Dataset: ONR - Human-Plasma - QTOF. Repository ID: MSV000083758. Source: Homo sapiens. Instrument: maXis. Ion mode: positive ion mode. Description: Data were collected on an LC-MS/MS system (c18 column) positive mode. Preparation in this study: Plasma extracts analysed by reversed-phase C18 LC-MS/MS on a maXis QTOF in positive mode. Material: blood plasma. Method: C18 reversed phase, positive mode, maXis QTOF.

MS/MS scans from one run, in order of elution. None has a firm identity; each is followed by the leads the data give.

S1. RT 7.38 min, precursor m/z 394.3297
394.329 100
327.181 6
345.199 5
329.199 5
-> Ion formula probably C22H45NNaO3+. This ion alone may not settle the call.

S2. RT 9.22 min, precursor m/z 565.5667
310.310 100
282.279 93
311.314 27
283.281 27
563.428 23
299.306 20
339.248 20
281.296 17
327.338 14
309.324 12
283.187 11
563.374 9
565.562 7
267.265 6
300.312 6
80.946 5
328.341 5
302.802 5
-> Composition C36H73N2O2+; not identified further. A better scan would help confirm this.

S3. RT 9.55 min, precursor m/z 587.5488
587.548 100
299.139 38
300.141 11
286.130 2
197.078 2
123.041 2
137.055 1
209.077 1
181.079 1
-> Ion formula probably C36H72N2NaO2+. This ion alone may not settle the call.

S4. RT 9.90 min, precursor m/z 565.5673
310.310 100 C20H40NO+
282.279 77 C18H36NO+
311.311 29
299.307 24
283.279 23
309.325 20 C20H41N2+
327.339 20
184.888 17
281.296 14
565.569 9
284.290 8 C18H38NO+
140.067 7
185.886 7
242.847 7
563.387 7
80.944 6
312.326 5
-> Ion formula probably C36H73N2O2+. This spectrum alone may not be enough to confirm it.
Candidates for C36H72N2O2 [M+H]+, with the chance of each: N-[2-(hexadecanoylamino)ethyl]octadecanamide, CCCCCCCCCCCCCCCCCC(=O)NCCNC(=O)CCCCCCCCCCCCCCC 0.10; CCCCCCCCCCCCCCCC(=O)NCCN(CC)C(=O)CCCCCCCCCCCCCCC (in silico) 0.04; other 0.86

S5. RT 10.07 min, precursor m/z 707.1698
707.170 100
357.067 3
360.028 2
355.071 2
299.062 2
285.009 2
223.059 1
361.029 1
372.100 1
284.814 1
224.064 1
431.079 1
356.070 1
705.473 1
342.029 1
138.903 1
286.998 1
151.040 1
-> Reads as siloxane background ion. A better scan would help confirm this.

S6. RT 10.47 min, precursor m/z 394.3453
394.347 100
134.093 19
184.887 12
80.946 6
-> Ion formula probably C28H44N+.

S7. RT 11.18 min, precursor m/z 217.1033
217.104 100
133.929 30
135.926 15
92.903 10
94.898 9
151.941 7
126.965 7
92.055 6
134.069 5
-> Reads as inorganic or metal-containing ion.

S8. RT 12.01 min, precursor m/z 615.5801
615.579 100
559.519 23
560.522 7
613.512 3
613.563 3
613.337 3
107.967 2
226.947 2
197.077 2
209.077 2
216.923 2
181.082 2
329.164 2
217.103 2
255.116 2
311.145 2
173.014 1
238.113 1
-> Reads as inorganic or metal-containing ion.

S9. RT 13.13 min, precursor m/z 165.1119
124.086 100 C6H10N3+ loss of C2H3N
148.085 41 C8H10N3+ loss of NH3
83.060 33 C4H7N2+ loss of C4H6N2
147.090 26
123.078 25
107.059 22 C6H7N2+ loss of C2H6N2
136.086 22 C7H10N3+ loss of CH3N
109.076 16 C6H9N2+ loss of C2H4N2
163.098 16
95.058 15
125.082 13 C5H9N4+ loss of C3H4
165.112 12 C8H13N4+ (precursor)
121.083 11
122.072 9
122.091 9
82.063 9
149.083 8
137.103 7
-> Ion formula probably C8H13N4+.
